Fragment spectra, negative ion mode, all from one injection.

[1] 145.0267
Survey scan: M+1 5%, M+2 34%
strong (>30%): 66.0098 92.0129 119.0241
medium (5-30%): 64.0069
Likely formula C5H2N6 ([M-H]-, ion C5HN6-). A better scan would help confirm this. Confidence 0.89. Retention time: 573 s. Collision energy 40.
Peak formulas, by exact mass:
  m/z 64.0069 C3N2-•
Ranked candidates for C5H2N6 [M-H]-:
  cyano-[(dicyanoamino)methyl]cyanamide, N#CN(C#N)CN(C#N)C#N: 0.08
  6-amino-1,3,5-triazine-2,4-dicarbonitrile, N#Cc1nc(N)nc(C#N)n1: 0.08
  cyano(1,3,5-triazin-2-yl)cyanamide, N#CN(C#N)c1ncncn1: 0.03
  something else: 0.81

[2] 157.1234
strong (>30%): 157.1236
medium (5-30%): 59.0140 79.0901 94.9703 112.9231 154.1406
Likely formula C9H18O2 ([M-H]-, ion C9H17O2-). The spectrum may be mixed. Retention time: 570 s. Collision energy 40.

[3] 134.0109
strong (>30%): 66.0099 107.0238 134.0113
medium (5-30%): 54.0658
Ion formula probably C4N5O-. Confidence 0.52. The spectrum may be mixed. Retention time: 577 s. Collision energy 40.

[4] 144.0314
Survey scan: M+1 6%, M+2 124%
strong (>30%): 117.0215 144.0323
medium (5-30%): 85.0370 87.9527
Likely formula C6H3N5 ([M-H]-, ion C6H2N5-). Confidence 0.85. Retention time: 574 s. Collision energy 40.
Ranked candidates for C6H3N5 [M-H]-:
  7H-purine-6-carbonitrile, N#Cc1ncnc2nc[nH]c12: 0.12
  something else: 0.88

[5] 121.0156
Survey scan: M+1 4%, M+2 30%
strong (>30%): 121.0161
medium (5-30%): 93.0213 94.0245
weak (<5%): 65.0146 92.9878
Ion formula probably C4HN4O-. Confidence 0.73. Retention time: 571 s. Collision energy 40.
Peak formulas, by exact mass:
  m/z 65.0146 C3HN2- loss of CN2O
  m/z 121.0161 C4HN4O- (precursor)
Ranked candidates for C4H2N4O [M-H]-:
  O=C1N=Nc2nc[nH]c21 (in silico): 0.06
  OC1=NN=C2C=NN=C12 (in silico): 0.04
  something else: 0.90

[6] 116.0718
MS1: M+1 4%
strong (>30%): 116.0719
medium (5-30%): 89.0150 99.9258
Ion formula probably C5H10NO2-. Retention time: 570 s. Collision energy 30.

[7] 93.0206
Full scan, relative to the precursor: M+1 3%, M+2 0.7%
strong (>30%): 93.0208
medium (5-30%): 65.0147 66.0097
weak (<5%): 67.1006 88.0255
Likely formula C3H2N4 ([M-H]-, ion C3HN4-). Retention time: 572 s. Collision energy 40.

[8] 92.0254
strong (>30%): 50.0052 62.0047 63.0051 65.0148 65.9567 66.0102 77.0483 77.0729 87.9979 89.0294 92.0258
Ion formula probably C4H2N3-. Some main peaks are unassigned, so the spectrum may be mixed. The spectrum may be mixed. Retention time: 573 s. Collision energy 40.

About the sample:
Mass spectrometer: Thermo Orbitrap Exploris 120
Preparation in this study: Cells extracted with cold 80% methanol, sonicated, dried and reconstituted. HILIC (Z-HILIC) LC with Orbitrap Exploris 120, negative ESI, full scan m/z 70-1050 at 120000 resolution, data-dependent MS2.
Sample metadata: run type: pooled QC; material: Tumor cells; chromatography: HILIC; Atlantis Premier BEH Z-HILIC Column (2.1 × 100 mm, 1.7 μm)
Data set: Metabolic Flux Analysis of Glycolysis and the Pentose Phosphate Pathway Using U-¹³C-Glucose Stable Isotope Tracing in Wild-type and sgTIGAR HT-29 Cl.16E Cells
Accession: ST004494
